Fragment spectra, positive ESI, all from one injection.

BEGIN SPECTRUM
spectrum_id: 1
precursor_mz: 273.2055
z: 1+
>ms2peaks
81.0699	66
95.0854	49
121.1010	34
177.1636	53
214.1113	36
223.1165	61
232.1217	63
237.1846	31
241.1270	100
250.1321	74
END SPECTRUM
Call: Ion formula probably C15H29O4+. Observed at 4.3 min.
Peaks: 237.1846 C15H25O2+ (2 H2O lost); 177.1636 C13H21+ (C2H8O4 lost); 121.1010 C9H13+; 95.0854 C7H11+; 81.0699 C6H9+

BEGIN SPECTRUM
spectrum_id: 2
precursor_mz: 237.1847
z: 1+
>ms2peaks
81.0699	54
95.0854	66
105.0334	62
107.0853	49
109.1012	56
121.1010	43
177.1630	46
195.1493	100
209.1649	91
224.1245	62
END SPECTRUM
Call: Precursor loses C2H4O2 to 177.1630. By mass alone: 121.1010 C9H13+, 109.1012 C8H13+, 107.0853 C8H11+, 95.0854 C7H11+, 81.0699 C6H9+. No formula scored well. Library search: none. Observed at 4.3 min.

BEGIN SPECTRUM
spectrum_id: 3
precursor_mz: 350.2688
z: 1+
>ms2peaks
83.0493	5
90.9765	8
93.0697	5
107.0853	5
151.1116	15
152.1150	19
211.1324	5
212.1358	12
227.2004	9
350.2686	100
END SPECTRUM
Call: Ion formula probably C21H36NO3+. Observed at 4.5 min.
Peaks: 350.2686 C21H36NO3+ (precursor); 227.2004 C14H27O2+; 211.1324 C12H19O3+; 151.1116 C10H15O+; 107.0853 C8H11+; 93.0697 C7H9+; 83.0493 C5H7O+

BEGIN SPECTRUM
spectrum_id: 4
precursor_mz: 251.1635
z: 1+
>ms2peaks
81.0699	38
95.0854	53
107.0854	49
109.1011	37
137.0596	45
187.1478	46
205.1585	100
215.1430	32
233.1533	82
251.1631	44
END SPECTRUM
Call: Precursor loses H2O to 233.1533, 2 H2O to 215.1430, CH2O2 to 205.1585, CH2O2 + H2O to 187.1478. By mass alone: 109.1011 C8H13+, 107.0854 C8H11+, 95.0854 C7H11+, 81.0699 C6H9+. No formula scored well. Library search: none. Observed at 4.9 min.

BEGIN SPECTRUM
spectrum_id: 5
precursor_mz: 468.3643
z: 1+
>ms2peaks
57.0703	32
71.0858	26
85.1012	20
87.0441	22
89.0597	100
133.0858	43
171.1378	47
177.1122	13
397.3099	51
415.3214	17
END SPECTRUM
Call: By mass alone: 171.1378 C10H19O2+, 89.0597 C4H9O2+, 87.0441 C4H7O2+, 85.1012 C6H13+, 71.0858 C5H11+, 57.0703 C4H9+. Possible markers: 89.0597 (polyethylene glycol unit). No formula scored well. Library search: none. Observed at 5.8 min.

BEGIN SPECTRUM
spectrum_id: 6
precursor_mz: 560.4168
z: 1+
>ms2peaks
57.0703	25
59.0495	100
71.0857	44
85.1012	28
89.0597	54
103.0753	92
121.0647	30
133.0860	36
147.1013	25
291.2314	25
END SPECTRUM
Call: Tentatively CCCCCCCCCc1ccc(OCCOCCOCCOCCOCCOCCOCCOC)cc1 or a related isomer (C30H54O8, [M+NH4]+). Class: Phenol ethers. Observed at 7.2 min.
Peaks: 291.2314 C19H31O2+; 147.1013 C7H15O3+; 121.0647 C8H9O+; 103.0753 C5H11O2+; 85.1012 C6H13+; 71.0857 C5H11+; 59.0495 C3H7O+; 57.0703 C4H9+
Chance of each structure for C30H54O8 [M+NH4]+: 40% CCCCCCCCCc1ccc(OCCOCCOCCOCCOCCOCCOCCOC)cc1; 60% something else

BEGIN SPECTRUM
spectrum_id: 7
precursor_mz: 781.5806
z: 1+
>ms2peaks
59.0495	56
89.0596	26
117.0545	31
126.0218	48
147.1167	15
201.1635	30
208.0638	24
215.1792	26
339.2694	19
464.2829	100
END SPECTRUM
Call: By mass alone: 147.1167 C11H15+, 117.0545 C5H9O3+, 89.0596 C4H9O2+, 59.0495 C3H7O+. Possible markers: 89.0596 (polyethylene glycol unit). No formula scored well. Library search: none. Observed at 8.5 min.

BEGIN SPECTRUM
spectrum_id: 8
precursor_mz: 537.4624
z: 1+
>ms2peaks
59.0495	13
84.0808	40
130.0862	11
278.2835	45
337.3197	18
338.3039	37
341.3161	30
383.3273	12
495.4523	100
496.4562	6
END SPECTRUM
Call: Precursor loses C2H2O to 495.4523. Formula candidates: C32H61N2O4+ (79% of fragment height). Top candidate: [M+H]+ of C32H60N2O4. If C32H61N2O4+: peaks explained: 495.4523 C30H59N2O3+, 383.3273 C22H43N2O3+, 341.3161 C20H41N2O2+, 338.3039 C21H40NO2+, 337.3197 C21H41N2O+, 278.2835 C19H36N+, 130.0862 C6H12NO2+, 84.0808 C5H10N+, 59.0495 C3H7O+. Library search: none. Observed at 8.7 min.

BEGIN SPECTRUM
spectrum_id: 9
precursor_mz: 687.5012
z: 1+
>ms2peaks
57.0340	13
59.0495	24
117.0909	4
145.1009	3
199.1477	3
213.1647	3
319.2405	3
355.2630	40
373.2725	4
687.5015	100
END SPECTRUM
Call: Ion C36H72NaO10+, likely [M+Na]+ of C36H72O10; structure open. This ion alone may not settle the call. Observed at 9.0 min.
Peaks: 687.5015 C36H72NaO10+ (precursor); 355.2630 C24H35O2+; 199.1477 C15H19+; 145.1009 C11H13+; 117.0909 C6H13O2+; 59.0495 C3H7O+; 57.0340 C3H5O+

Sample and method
Organism or sample type: Homo sapiens
MS platform: Q Exactive
Study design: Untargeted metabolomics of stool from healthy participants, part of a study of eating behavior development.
Clinical group: healthy
Extract: ethanol-water (9:1)
Method: C18 RP-UHPLC, Q Exactive, positive mode
Material: stool
Study: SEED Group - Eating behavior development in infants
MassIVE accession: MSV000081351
